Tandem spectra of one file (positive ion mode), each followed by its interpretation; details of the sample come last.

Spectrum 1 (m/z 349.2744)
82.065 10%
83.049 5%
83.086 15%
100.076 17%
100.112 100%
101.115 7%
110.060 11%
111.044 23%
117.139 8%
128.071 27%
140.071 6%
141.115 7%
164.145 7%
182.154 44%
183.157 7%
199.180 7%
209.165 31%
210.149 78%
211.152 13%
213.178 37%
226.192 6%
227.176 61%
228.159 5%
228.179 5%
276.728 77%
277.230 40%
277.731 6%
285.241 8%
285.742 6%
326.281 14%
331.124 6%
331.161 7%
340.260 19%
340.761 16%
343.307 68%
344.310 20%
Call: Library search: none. No formula scored well. Small ions: 140.071 C7H10NO2+, 128.071 C6H10NO2+, 117.139 C6H17N2+, 111.044 C6H7O2+, 110.060 C6H8NO+, 100.112 C6H14N+, 100.076 C5H10NO+, 83.086 C6H11+, 82.065 C5H8N+. It comes off at 4.3 min.

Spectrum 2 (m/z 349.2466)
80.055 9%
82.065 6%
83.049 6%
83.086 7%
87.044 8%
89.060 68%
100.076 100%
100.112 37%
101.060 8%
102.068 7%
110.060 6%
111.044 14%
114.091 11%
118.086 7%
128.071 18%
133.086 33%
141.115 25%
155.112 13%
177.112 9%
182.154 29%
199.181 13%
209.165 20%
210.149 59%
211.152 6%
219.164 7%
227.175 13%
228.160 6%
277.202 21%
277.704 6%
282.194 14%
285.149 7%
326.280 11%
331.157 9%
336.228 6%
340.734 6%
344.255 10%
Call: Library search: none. No formula scored well. Small ions: 133.086 C6H13O3+, 128.071 C6H10NO2+, 118.086 C5H12NO2+, 114.091 C6H12NO+, 111.044 C6H7O2+, 110.060 C6H8NO+, 101.060 C5H9O2+, 100.112 C6H14N+, 100.076 C5H10NO+, 89.060 C4H9O2+, 87.044 C4H7O2+, 83.086 C6H11+, 83.049 C5H7O+, 82.065 C5H8N+. It comes off at 4.9 min.

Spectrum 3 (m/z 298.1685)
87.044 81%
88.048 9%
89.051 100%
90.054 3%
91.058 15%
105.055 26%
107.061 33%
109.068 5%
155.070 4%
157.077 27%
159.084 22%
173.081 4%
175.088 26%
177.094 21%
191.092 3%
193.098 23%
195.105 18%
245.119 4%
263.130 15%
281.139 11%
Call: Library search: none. No formula scored well. Small ions: 105.055 C4H9O3+, 87.044 C4H7O2+. It comes off at 5.0 min.

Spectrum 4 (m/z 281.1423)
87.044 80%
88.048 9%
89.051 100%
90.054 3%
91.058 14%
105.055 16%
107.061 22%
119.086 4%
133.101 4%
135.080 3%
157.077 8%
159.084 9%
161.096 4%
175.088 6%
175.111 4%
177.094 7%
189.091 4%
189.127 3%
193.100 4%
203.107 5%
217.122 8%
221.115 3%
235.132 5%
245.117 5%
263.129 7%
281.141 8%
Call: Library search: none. No formula scored well. Small ions: 105.055 C4H9O3+, 87.044 C4H7O2+. It comes off at 5.1 min.

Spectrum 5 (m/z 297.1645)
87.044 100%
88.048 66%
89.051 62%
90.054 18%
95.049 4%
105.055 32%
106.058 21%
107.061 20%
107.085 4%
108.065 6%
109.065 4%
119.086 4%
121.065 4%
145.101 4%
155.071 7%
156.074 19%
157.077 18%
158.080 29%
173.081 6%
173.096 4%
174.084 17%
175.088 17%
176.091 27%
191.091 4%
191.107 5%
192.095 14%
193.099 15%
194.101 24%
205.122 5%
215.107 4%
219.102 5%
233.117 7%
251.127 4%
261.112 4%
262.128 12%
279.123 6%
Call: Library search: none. No formula scored well. Losses from the precursor: H2O + NH3 to 262.128. Small ions: 105.055 C4H9O3+, 87.044 C4H7O2+. It comes off at 5.1 min.

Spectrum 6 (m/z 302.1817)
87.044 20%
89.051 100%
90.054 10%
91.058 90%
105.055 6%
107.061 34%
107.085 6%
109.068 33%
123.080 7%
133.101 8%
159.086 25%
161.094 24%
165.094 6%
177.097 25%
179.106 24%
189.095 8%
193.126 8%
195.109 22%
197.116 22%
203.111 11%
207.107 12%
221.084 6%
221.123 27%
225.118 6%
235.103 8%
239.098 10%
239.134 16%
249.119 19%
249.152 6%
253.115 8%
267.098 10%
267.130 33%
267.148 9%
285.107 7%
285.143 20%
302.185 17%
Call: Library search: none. No formula scored well. Small ions: 87.044 C4H7O2+. It comes off at 5.1 min.

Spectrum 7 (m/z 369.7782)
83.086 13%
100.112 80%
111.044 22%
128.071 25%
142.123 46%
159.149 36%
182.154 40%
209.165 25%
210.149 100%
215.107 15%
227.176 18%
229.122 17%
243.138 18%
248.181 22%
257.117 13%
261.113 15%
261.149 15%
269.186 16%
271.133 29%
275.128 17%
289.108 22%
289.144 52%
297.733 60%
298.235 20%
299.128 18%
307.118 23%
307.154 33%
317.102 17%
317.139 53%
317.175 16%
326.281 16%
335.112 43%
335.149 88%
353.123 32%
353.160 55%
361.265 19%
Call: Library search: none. No formula scored well. Small ions: 159.149 C8H19N2O+, 142.123 C8H16NO+, 128.071 C6H10NO2+, 111.044 C6H7O2+, 100.112 C6H14N+, 83.086 C6H11+. It comes off at 5.2 min.

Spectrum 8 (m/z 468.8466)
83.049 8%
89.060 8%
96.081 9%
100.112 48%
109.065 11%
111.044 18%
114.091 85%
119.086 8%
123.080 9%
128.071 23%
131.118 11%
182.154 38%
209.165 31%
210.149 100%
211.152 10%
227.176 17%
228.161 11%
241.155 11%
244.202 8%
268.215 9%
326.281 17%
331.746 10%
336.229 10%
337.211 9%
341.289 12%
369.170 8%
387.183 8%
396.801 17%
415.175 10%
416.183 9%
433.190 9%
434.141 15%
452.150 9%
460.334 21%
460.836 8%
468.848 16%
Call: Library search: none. No formula scored well. Small ions: 131.118 C6H15N2O+, 128.071 C6H10NO2+, 123.080 C8H11O+, 119.086 C9H11+, 114.091 C6H12NO+, 111.044 C6H7O2+, 109.065 C7H9O+, 100.112 C6H14N+, 96.081 C6H10N+, 89.060 C4H9O2+, 83.049 C5H7O+. It comes off at 5.3 min.

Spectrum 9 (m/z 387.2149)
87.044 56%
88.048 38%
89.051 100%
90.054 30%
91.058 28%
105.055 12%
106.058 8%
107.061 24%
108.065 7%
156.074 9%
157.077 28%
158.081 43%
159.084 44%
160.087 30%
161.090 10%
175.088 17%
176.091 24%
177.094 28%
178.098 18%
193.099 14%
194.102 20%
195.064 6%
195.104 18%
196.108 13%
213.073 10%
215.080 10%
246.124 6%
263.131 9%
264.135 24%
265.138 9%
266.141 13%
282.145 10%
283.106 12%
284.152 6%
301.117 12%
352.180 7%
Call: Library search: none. No formula scored well. Small ions: 160.087 C9H10N3+, 105.055 C4H9O3+, 87.044 C4H7O2+. It comes off at 6.3 min.

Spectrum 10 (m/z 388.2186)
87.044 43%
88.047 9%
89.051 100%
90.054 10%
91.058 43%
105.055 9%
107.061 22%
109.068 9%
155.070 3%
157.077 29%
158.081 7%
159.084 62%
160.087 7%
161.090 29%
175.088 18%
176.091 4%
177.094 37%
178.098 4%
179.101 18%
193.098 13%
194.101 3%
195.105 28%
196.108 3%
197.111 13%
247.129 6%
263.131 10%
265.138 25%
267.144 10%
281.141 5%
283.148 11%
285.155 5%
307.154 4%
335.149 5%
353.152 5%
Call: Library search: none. No formula scored well. Small ions: 105.055 C4H9O3+, 87.044 C4H7O2+. It comes off at 6.3 min.

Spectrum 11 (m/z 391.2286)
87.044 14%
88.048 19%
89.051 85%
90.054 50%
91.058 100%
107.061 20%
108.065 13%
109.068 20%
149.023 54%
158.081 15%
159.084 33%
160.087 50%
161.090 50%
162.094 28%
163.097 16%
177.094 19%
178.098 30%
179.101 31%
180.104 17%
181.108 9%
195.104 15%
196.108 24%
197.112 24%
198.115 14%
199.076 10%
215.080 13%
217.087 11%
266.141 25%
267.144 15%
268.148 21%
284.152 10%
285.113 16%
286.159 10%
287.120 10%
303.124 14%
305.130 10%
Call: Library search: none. No formula scored well. Small ions: 160.087 C9H10N3+, 87.044 C4H7O2+. It comes off at 6.3 min.

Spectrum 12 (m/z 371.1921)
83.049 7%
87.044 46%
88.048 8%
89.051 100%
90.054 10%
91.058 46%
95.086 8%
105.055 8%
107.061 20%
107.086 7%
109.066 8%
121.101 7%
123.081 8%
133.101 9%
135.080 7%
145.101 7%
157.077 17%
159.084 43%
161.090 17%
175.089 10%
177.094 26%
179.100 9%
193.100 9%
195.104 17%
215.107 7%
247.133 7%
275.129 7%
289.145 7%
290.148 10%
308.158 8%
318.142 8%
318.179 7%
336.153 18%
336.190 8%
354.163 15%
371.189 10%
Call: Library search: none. No formula scored well. Small ions: 145.101 C11H13+, 135.080 C9H11O+, 133.101 C10H13+, 123.081 C8H11O+, 121.101 C9H13+, 107.086 C8H11+, 105.055 C4H9O3+, 95.086 C7H11+, 87.044 C4H7O2+, 83.049 C5H7O+. It comes off at 6.3 min.

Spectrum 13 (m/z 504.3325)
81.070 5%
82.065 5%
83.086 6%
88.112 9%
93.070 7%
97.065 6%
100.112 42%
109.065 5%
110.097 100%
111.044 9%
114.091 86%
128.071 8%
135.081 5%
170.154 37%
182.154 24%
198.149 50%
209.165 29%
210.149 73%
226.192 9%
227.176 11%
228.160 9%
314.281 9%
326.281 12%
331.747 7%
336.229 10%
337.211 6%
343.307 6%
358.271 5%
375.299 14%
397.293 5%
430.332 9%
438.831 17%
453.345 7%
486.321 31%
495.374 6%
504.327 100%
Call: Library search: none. No formula scored well. Losses from the precursor: H2O to 486.321. Small ions: 170.154 C10H20NO+, 135.081 C9H11O+, 128.071 C6H10NO2+, 114.091 C6H12NO+, 111.044 C6H7O2+, 110.097 C7H12N+, 109.065 C7H9O+, 100.112 C6H14N+, 97.065 C6H9O+, 93.070 C7H9+, 88.112 C5H14N+, 83.086 C6H11+, 82.065 C5H8N+, 81.070 C6H9+. It comes off at 7.0 min.

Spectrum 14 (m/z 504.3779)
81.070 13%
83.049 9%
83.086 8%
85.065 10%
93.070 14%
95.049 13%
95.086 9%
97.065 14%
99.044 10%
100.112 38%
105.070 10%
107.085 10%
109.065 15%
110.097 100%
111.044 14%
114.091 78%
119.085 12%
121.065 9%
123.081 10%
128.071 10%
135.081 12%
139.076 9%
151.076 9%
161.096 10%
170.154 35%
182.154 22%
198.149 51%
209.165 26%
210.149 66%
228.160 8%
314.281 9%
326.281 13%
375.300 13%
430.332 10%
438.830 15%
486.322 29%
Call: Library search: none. No formula scored well. Small ions: 170.154 C10H20NO+, 161.096 C11H13O+, 151.076 C9H11O2+, 139.076 C8H11O2+, 135.081 C9H11O+, 128.071 C6H10NO2+, 123.081 C8H11O+, 121.065 C8H9O+, 119.085 C9H11+, 114.091 C6H12NO+, 111.044 C6H7O2+, 110.097 C7H12N+, 109.065 C7H9O+, 107.085 C8H11+, 105.070 C8H9+, 100.112 C6H14N+, 99.044 C5H7O2+, 97.065 C6H9O+, 95.086 C7H11+, 95.049 C6H7O+, 93.070 C7H9+, 85.065 C5H9O+, 83.086 C6H11+, 83.049 C5H7O+, 81.070 C6H9+. It comes off at 7.0 min.

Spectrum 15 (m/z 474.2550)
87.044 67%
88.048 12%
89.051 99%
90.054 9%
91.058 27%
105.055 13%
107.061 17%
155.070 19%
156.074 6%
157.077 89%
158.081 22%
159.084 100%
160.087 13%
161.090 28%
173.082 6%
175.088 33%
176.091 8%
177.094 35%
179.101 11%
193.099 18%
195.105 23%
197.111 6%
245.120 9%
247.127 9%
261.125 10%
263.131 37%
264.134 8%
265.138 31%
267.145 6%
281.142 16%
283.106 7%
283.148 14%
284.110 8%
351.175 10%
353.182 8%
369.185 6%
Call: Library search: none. No formula scored well. Small ions: 155.070 C8H11O3+, 105.055 C4H9O3+, 87.044 C4H7O2+. It comes off at 7.3 min.

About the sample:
Source given for the study: environmental samples
Acquired on: Q Exactive
Study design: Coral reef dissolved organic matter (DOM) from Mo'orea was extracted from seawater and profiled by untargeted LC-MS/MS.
Method: Q Exactive LC-MS/MS, PPL extract
Setting: coral reef, Mo'orea
Material: seawater DOM (PPL extract)
Project: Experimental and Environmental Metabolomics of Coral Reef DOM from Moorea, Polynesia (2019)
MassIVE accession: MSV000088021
